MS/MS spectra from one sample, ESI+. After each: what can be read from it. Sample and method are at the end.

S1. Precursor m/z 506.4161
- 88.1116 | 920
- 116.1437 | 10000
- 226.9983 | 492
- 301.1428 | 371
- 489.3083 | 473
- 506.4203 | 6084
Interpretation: By mass alone: 116.1437 C7H18N+, 88.1116 C5H14N+. RT = 727 s

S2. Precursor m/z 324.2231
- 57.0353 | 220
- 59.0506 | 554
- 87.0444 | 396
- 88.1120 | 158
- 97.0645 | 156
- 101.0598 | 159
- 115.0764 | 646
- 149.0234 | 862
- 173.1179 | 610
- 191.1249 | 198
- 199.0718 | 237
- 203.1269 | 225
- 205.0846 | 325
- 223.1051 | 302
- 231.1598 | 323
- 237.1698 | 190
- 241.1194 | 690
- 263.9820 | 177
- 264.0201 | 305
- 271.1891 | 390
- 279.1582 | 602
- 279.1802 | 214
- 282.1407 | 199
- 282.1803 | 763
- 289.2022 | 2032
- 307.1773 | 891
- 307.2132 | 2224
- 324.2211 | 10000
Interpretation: By mass alone: 115.0764 C6H11O2+, 88.1120 C5H14N+, 87.0444 C4H7O2+. RT = 748 s

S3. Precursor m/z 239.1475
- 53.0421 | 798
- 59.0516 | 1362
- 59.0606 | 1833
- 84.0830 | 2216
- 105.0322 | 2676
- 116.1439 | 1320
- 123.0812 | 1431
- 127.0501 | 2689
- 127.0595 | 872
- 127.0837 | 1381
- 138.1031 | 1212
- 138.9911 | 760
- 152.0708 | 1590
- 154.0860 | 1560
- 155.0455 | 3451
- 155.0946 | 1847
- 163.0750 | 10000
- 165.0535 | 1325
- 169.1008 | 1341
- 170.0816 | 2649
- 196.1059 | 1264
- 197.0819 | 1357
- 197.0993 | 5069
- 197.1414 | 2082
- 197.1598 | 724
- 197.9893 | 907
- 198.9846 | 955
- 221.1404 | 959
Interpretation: By mass alone: 123.0812 C8H11O+, 116.1439 C7H18N+, 59.0606 C2H7N2+. RT = 644 s

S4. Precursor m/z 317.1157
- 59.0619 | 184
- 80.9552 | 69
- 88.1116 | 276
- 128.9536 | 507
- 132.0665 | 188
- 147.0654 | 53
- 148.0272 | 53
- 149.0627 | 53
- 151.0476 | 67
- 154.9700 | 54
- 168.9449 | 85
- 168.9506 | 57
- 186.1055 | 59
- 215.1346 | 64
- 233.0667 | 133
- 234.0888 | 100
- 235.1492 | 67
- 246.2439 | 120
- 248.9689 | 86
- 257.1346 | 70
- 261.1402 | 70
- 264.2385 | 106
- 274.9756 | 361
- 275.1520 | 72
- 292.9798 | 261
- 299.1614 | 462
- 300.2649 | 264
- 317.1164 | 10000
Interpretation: By mass alone: 132.0665 C5H10NO3+, 88.1116 C5H14N+. RT = 744 s

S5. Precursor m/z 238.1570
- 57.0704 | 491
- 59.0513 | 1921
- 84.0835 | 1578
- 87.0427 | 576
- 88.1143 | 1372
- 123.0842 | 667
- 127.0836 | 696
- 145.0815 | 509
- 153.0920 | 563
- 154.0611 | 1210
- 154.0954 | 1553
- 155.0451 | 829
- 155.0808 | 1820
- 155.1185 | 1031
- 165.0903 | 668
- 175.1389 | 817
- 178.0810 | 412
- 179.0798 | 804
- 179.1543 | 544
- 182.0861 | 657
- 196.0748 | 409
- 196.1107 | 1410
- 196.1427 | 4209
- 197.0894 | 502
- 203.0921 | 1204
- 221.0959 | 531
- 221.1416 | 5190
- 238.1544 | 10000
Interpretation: Losses from the precursor: C3H6 to 196.1107. By mass alone: 155.1185 C8H15N2O+, 153.0920 C9H13O2+, 57.0704 C4H9+. RT = 681 s

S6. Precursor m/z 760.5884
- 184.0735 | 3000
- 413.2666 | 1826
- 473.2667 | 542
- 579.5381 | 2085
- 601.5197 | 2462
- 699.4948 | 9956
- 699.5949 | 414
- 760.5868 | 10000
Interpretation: Tentative composition C42H83NO8P+. RT = 680 s

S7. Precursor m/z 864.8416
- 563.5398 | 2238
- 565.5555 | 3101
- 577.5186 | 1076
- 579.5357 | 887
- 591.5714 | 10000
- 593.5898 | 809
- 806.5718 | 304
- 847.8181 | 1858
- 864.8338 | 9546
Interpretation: Losses from the precursor: NH3 to 847.8181. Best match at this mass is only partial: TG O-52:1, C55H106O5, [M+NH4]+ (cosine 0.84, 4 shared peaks). RT = 669 s

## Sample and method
Organism or sample type: Mus musculus
Sample metadata: material: retinal tissue; genotype: Abca1/Abcg1 double knockout, rod specific; time: 1 year old
Data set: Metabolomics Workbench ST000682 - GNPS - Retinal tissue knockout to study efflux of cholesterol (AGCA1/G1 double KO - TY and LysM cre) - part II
